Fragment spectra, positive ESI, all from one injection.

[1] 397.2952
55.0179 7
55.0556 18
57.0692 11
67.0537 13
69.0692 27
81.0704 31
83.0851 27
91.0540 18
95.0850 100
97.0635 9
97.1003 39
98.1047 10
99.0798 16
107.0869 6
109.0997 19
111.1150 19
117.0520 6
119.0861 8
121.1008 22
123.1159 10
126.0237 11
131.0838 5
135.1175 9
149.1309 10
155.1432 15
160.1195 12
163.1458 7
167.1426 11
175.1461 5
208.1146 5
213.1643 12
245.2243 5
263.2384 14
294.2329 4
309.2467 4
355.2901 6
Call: Best ion formula, uncertain: C23H41O5+. RT 698 s.
Peak assignments: 55.0179: C3H3O+ | 57.0692: C4H9+ | 67.0537: C5H7+ | 69.0692: C5H9+ | 81.0704: C6H9+ | 83.0851: C6H11+ | 91.0540: C7H7+ | 95.0850: C7H11+ | 97.1003: C7H13+ | 99.0798: C6H11O+ | 119.0861: C9H11+ | 121.1008: C9H13+ | 123.1159: C9H15+ | 155.1432: C10H19O+ | 167.1426: C11H19O+ | 213.1643: C16H21+

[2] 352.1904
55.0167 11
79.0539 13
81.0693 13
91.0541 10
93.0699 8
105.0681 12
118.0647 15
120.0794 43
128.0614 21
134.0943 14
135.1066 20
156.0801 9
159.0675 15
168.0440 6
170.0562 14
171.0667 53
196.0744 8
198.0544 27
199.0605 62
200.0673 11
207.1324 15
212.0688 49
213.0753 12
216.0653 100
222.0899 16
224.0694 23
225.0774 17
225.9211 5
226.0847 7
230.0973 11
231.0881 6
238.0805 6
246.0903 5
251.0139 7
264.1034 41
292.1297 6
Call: Best ion formula, uncertain: C22H26NO3+. Estimated probability 0.73. RT 703 s.
Peak assignments: 79.0539: C6H7+ | 81.0693: C6H9+ | 91.0541: C7H7+ | 93.0699: C7H9+ | 118.0647: C8H8N+ | 128.0614: C10H8+• | 156.0801: C11H10N+ | 159.0675: C10H9NO+• | 168.0440: C11H6NO+ | 171.0667: C11H9NO+• | 196.0744: C13H10NO+ | 198.0544: C12H8NO2+ | 216.0653: C12H10NO3+ | 222.0899: C15H12NO+ | 224.0694: C14H10NO2+ | 225.0774: C14H11NO2+• | 226.0847: C14H12NO2+

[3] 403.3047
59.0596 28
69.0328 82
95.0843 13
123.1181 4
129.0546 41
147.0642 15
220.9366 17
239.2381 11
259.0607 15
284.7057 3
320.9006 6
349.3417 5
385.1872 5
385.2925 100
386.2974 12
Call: [M+H]+ of C22H42O6; a weak lead is Span 40, CCCCCCCCCCCCCCCC(=O)OCC(O)C1OCC(O)C1O or something close to it. This scan alone may not settle the call. Estimated probability 0.52. RT 694 s.
Ranked candidates: Span 40, CCCCCCCCCCCCCCCC(=O)OCC(O)C1OCC(O)C1O as [M+H]+ 52% | 2,3,4,5,6-pentahydroxyhexyl hexadecanoate, CCCCCCCCCCCCCCCC(=O)OCC(O)C(O)C(O)C(O)CO as [M+H-H2O]+ 5% | other 43%
Peak assignments: 69.0328: C4H5O+ | 129.0546: C6H9O3+ | 147.0642: C6H11O4+ | 385.2925: C22H41O5+ (loss of H2O)

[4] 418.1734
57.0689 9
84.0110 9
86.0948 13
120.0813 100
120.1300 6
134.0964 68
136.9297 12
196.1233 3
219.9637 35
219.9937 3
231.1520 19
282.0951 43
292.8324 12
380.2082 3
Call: Likely formula C22H25N3O4 ([M+Na]+, ion C22H25N3NaO4+). This scan alone may not settle the call. Estimated probability 0.90. RT 704 s.
Peak assignments: 57.0689: C4H9+ | 120.0813: C8H10N+ | 134.0964: C9H12N+

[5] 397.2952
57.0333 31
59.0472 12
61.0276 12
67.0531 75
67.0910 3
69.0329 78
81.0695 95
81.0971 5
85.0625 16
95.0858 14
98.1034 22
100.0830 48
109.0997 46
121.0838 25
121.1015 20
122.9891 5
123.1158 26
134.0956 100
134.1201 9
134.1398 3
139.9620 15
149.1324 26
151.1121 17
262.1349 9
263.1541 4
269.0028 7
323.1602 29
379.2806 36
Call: Best ion formula, uncertain: C23H41O5+. Estimated probability 0.53. RT 700 s.
Peak assignments: 57.0333: C3H5O+ | 61.0276: C2H5O2+ | 67.0531: C5H7+ | 69.0329: C4H5O+ | 81.0695: C6H9+ | 95.0858: C7H11+ | 121.1015: C9H13+ | 123.1158: C9H15+ | 149.1324: C11H17+ | 151.1121: C10H15O+

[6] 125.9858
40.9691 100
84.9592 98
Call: Reads as inorganic or metal-containing ion. Estimated probability 0.65. RT 705 s.

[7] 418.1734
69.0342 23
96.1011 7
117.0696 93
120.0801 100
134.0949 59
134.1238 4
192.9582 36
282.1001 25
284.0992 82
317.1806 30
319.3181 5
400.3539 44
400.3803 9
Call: Likely formula C22H25N3O4 ([M+Na]+, ion C22H25N3NaO4+). Likely class: Carboxylic acids and derivatives. This scan alone may not settle the call. Estimated probability 0.90. RT 699 s.
Peak assignments: 69.0342: C4H5O+ | 117.0696: C9H9+ | 120.0801: C8H10N+ | 282.1001: C17H13N3Na+ | 284.0992: C13H15N3NaO3+

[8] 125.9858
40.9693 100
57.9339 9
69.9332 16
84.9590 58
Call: Reads as inorganic or metal-containing ion. This scan alone may not settle the call. Estimated probability 0.78. RT 707 s.

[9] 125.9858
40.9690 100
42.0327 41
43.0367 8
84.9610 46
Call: Reads as inorganic or metal-containing ion. Estimated probability 0.65. RT 695 s.

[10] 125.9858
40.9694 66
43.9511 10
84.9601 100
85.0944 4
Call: Reads as inorganic or metal-containing ion. Estimated probability 0.80. RT 697 s.

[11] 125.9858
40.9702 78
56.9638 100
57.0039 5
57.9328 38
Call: Reads as inorganic or metal-containing ion. Estimated probability 0.65. RT 697 s.

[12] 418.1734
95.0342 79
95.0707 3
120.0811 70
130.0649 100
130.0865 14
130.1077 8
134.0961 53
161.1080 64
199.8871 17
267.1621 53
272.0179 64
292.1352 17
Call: Likely formula C22H25N3O4 ([M+Na]+, ion C22H25N3NaO4+). This scan alone may not settle the call. Estimated probability 0.89. RT 707 s.
Peak assignments: 95.0342: C2H7O4+ | 120.0811: C8H10N+ | 130.0649: C9H8N+ | 130.0865: C6H12NO2+ | 134.0961: C9H12N+ | 267.1621: C18H21NO+•

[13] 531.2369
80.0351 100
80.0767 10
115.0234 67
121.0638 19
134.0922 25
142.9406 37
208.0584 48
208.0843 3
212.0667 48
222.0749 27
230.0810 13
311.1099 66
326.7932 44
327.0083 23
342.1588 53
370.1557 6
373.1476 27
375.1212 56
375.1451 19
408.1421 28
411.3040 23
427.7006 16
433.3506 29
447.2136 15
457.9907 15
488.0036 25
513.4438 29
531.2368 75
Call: Best ion formula, uncertain: C31H32N4NaO3+. Estimated probability 0.58. RT 692 s.
Ranked candidates for C31H32N4O3 [M+Na]+: Miyakamide A1, CC(=O)NC(Cc1ccccc1)C(=O)N(C)C(Cc1ccccc1)C(=O)NC=Cc1c[nH]c2ccccc12 39% | other 61%
Peak assignments: 121.0638: C8H9O+ | 134.0922: C4H12N3O2+ | 208.0584: C8H8N4O3+• | 230.0810: C13H12NO3+ | 311.1099: C14H16N4NaO3+ | 342.1588: C22H20N3O+ | 408.1421: C24H21N2NaO3+• | 447.2136: C27H28N4NaO+ (loss of C4H4O2) | 531.2368: precursor

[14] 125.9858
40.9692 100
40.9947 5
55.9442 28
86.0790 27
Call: Reads as inorganic or metal-containing ion. Estimated probability 0.65. RT 695 s.

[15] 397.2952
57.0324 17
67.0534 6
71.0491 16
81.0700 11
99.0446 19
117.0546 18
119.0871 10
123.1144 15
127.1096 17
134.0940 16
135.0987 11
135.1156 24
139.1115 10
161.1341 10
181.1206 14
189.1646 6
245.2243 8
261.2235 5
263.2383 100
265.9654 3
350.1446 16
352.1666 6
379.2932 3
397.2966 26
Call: Best ion formula, uncertain: C23H41O5+. RT 700 s.

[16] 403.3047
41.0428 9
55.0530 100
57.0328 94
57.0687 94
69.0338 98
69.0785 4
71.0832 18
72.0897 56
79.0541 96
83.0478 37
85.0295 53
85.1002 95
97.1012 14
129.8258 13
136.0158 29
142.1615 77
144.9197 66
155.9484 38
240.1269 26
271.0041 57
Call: Composition C22H43O6+; not identified further. RT 694 s.

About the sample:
Sample origin: Aspergillus section Flavi
Acquired on: Agilent Quadrupole Time-of-Flight LC/MS
Sample metadata: material: agar culture plugs; time: 7 days; medium: Czapek yeast agar (CYA); extract: isopropanol:ethyl acetate (1:3) with 1% formic acid
Project: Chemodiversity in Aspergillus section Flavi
